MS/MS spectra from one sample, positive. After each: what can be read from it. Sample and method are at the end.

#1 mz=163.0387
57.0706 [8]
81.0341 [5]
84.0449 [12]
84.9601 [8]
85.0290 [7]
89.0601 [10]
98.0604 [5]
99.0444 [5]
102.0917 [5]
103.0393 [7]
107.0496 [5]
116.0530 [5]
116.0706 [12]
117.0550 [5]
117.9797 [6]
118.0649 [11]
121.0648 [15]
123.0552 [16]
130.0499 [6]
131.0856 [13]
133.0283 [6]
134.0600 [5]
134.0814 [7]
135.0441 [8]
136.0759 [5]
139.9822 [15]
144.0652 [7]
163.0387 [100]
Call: Losses from the precursor: CO to 135.0441, CH2O to 133.0283. By mass alone: 116.0706 C5H10NO2+, 107.0496 C7H7O+, 99.0444 C5H7O2+, 98.0604 C5H8NO+, 89.0601 C4H9O2+, 85.0290 C4H5O2+, 84.0449 C4H6NO+, 81.0341 C5H5O+. The spectrum may be mixed. It comes off at 142 s. CE 30.

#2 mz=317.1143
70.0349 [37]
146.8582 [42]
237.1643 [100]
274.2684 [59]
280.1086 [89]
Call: Composition C16H22KO4+; not identified further. Another ion of the same compound would help confirm this. Much of the strong signal is not assigned to this ion. It comes off at 142 s. CE 30.

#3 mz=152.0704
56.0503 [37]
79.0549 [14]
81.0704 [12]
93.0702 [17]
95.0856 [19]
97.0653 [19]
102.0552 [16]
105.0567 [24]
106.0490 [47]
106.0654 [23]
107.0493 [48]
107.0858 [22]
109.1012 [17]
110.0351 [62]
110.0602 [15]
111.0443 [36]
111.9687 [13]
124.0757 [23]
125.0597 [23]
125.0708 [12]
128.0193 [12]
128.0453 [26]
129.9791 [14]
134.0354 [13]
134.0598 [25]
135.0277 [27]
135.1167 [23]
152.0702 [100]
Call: Composition C8H10NO2+; not identified further. Confidence 0.99. The spectrum may be mixed. It comes off at 142 s. CE 30.
Peak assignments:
  56.0503 = C3H6N+
  79.0549 = C6H7+
  81.0704 = C6H9+
  93.0702 = C7H9+
  97.0653 = C6H9O+
  102.0552 = C4H8NO2+
  105.0567 = C7H7N+•
  106.0654 = C7H8N+
  107.0493 = C7H7O+
  110.0602 = C6H8NO+
  111.0443 = C6H7O2+
  124.0757 = C7H10NO+
  125.0597 = C7H9O2+
  134.0598 = C8H8NO+
  152.0702 = C8H10NO2+ precursor

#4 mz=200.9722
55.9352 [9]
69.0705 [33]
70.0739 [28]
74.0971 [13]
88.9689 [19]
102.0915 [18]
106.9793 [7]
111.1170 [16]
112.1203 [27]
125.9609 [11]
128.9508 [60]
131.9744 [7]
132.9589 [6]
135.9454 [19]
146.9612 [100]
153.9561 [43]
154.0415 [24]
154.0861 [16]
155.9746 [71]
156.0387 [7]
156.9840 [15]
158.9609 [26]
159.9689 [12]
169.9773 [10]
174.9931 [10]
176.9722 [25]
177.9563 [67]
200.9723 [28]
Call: Reads as inorganic or metal-containing ion. Confidence 0.80. It comes off at 142 s. CE 30.

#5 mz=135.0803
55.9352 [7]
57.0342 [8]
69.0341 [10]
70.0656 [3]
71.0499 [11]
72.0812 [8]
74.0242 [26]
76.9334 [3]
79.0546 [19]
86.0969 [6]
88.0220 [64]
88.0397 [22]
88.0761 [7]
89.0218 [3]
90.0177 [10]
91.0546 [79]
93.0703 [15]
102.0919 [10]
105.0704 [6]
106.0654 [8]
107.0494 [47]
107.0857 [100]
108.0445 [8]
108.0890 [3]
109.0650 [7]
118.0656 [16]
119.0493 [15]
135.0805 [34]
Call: Likely formula C9H10O ([M+H]+, ion C9H11O+). Confidence 0.77. The spectrum may be mixed. It comes off at 142 s. CE 30.
Peak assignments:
  57.0342 = C3H5O+
  69.0341 = C4H5O+
  71.0499 = C4H7O+
  79.0546 = C6H7+
  91.0546 = C7H7+
  93.0703 = C7H9+
  105.0704 = C8H9+
  107.0494 = C7H7O+
  107.0857 = C8H11+
  109.0650 = C7H9O+
  119.0493 = C8H7O+
  135.0805 = C9H11O+ precursor

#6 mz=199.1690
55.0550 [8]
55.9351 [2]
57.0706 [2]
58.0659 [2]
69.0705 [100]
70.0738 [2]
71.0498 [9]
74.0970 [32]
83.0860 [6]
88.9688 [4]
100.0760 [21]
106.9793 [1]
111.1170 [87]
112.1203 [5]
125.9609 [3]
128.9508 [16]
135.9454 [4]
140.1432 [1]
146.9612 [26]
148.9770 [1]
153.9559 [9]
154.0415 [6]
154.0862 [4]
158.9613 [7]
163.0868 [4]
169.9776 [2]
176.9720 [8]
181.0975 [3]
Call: Composition C12H23O2+; not identified further. This scan alone may not settle the call. Confidence 0.94. It comes off at 143 s. CE 30.
Peak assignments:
  55.0550 = C4H7+
  69.0705 = C5H9+
  71.0498 = C4H7O+
  83.0860 = C6H11+
  111.1170 = C8H15+

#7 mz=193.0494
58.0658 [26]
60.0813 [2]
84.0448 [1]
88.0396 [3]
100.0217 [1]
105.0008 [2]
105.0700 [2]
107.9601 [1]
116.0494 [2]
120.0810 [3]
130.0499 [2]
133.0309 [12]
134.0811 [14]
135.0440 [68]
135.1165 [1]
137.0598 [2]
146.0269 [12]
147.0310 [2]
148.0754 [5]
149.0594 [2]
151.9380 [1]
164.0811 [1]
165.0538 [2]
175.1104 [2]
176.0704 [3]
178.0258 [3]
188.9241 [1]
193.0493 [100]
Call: Likely formula C10H8O4 ([M+H]+, ion C10H9O4+). Confidence 0.73. It comes off at 143 s. CE 30.
Peak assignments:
  135.0440 = C8H7O2+
  193.0493 = C10H9O4+ precursor

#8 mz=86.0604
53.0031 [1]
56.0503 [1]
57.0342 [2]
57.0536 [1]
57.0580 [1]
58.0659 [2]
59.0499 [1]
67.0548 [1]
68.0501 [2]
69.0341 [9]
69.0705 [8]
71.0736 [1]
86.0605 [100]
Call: Losses from the precursor: NH3 to 69.0341, H2O to 68.0501, CO to 58.0659, CH2O to 56.0503. By mass alone: 69.0341 C4H5O+, 68.0501 C4H6N+. It comes off at 143 s. CE 30.

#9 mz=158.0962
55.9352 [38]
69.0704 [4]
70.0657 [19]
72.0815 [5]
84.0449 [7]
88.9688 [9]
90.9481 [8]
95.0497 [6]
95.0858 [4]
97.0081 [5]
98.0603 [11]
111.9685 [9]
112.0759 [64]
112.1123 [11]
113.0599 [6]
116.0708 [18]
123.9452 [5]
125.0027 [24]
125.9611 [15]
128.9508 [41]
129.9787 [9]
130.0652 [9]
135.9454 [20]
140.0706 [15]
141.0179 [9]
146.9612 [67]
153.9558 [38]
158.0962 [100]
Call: By mass alone: 130.0652 C9H8N+, 95.0858 C7H11+, 70.0657 C4H8N+, 69.0704 C5H9+. The spectrum may be mixed. It comes off at 143 s. CE 30.

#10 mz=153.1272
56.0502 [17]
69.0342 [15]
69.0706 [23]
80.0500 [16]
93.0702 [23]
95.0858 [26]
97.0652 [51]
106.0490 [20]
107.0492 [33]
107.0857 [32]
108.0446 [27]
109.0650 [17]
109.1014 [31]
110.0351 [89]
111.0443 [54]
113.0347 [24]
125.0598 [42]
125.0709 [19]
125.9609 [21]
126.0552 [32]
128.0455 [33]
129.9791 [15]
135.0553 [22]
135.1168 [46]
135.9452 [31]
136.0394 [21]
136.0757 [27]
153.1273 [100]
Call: Composition C10H17O+; not identified further. The spectrum may be mixed. It comes off at 143 s. CE 30.

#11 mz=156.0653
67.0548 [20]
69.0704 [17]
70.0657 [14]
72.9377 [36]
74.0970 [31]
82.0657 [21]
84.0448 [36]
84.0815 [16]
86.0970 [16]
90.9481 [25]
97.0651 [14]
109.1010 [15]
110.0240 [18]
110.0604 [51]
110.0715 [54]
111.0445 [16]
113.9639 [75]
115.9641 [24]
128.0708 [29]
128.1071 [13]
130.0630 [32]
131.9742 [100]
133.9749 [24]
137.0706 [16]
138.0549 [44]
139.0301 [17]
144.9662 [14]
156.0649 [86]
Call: Composition C7H10NO3+; not identified further. Another ion of the same compound would help confirm this. The spectrum may be mixed. It comes off at 144 s. CE 30.

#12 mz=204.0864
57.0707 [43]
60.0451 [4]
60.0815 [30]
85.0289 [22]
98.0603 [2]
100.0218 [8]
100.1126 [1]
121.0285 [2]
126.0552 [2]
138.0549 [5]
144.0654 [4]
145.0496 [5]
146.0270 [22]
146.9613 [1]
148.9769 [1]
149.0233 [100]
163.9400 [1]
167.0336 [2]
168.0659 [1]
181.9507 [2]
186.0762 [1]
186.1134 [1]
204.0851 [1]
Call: Composition C8H14NO5+; not identified further. Another ion of the same compound would help confirm this. Much of the strong signal is not assigned to this ion. The spectrum may be mixed. It comes off at 144 s. CE 30.

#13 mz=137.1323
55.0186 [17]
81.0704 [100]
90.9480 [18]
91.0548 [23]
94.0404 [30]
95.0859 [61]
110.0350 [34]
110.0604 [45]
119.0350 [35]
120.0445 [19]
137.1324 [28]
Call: Composition C10H17+; not identified further. The spectrum may be mixed. It comes off at 144 s. CE 30.

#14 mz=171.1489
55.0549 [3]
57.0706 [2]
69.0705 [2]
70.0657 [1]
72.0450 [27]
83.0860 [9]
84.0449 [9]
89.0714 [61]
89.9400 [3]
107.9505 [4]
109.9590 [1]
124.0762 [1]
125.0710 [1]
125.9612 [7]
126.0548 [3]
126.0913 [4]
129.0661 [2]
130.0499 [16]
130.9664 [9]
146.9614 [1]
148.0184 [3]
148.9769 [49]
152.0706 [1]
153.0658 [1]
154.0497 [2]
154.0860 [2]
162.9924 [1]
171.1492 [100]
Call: Best ion formula, uncertain: C9H19N2O+. Confidence 0.66. It comes off at 144 s. CE 30.
Ranked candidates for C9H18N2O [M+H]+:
  3-Cyclohexyl-1,1-dimethylurea, CN(C)C(=O)NC1CCCCC1 (0.40)
  other (0.60)
Peak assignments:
  55.0549 = C4H7+
  72.0450 = C3H6NO+
  83.0860 = C6H11+
  84.0449 = C4H6NO+
  89.0714 = C3H9N2O+
  126.0913 = C7H12NO+
  171.1492 = C9H19N2O+ precursor

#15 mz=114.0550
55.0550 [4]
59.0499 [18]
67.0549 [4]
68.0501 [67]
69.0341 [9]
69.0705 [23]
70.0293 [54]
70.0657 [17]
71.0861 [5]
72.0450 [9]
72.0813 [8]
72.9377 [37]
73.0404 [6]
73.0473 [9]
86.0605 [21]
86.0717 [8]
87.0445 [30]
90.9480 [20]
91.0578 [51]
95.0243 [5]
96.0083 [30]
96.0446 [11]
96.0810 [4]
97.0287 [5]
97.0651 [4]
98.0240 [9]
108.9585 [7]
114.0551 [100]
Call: Likely formula C5H7NO2 ([M+H]+, ion C5H8NO2+). Confidence 0.78. The spectrum may be mixed. It comes off at 145 s. CE 30.
Peak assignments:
  55.0550 = C4H7+
  59.0499 = C3H7O+
  68.0501 = C4H6N+
  69.0341 = C4H5O+
  70.0293 = C3H4NO+
  70.0657 = C4H8N+
  72.0450 = C3H6NO+
  86.0605 = C4H8NO+
  87.0445 = C4H7O2+
  96.0446 = C5H6NO+
  97.0287 = C5H5O2+
  98.0240 = C4H4NO2+
  114.0551 = C5H8NO2+ precursor

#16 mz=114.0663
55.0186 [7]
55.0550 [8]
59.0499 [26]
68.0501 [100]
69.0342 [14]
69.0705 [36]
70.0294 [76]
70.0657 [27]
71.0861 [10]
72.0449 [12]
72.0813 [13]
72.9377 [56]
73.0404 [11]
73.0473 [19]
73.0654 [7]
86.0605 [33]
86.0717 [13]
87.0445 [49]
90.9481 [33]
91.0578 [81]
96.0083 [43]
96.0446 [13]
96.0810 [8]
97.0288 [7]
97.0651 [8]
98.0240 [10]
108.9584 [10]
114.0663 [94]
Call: Best ion formula, uncertain: C4H8N3O+. Another ion of the same compound would help confirm this. The spectrum may be mixed. It comes off at 145 s. CE 30.

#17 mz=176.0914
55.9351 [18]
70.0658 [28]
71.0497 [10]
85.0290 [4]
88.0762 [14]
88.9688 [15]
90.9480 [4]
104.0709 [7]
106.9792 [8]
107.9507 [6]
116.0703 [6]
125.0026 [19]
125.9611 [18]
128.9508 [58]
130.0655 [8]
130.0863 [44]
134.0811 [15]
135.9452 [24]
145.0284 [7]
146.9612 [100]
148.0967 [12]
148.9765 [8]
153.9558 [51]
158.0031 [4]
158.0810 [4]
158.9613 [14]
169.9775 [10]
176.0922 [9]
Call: Likely formula C7H13NO4 ([M+H]+, ion C7H14NO4+). Much of the strong signal is not assigned to this ion. The spectrum may be mixed. It comes off at 145 s. CE 30.

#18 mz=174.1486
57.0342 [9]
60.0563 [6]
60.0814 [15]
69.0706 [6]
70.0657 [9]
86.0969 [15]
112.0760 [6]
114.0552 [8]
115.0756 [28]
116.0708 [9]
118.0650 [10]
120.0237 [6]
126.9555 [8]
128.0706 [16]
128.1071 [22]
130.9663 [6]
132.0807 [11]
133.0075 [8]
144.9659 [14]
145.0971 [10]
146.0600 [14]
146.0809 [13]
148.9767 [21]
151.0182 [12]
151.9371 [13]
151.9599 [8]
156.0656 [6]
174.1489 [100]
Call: Composition C9H20NO2+; not identified further. The spectrum may be mixed. It comes off at 145 s. CE 30.

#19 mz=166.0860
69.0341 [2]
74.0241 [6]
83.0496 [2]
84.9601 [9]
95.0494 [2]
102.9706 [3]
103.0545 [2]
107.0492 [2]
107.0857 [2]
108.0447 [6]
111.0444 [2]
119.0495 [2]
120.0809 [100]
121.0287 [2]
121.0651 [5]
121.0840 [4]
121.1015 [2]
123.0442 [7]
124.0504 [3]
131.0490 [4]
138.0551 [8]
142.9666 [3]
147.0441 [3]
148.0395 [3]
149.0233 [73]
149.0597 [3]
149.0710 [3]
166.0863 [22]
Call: [M+H]+ of C9H11NO2; a weak lead is Phenylalanine, NC(Cc1ccccc1)C(=O)O or something close to it. Confidence 0.54. It comes off at 146 s. CE 30.
Ranked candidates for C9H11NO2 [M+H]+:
  Phenylalanine, NC(Cc1ccccc1)C(=O)O (0.42)
  other (0.58)
Peak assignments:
  74.0241 = C2H4NO2+
  108.0447 = C6H6NO+
  120.0809 = C8H10N+
  121.0651 = C8H9O+
  123.0442 = C7H7O2+
  138.0551 = C7H8NO2+
  166.0863 = C9H12NO2+ precursor

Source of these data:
Organism or sample type: Mus musculus
MS platform: Thermo Q Exactive Orbitrap
Treatment: sham surgery
Method: positive mode
Time: day 21 after surgery
Material: kidney
Strain: C57BL/6
Study: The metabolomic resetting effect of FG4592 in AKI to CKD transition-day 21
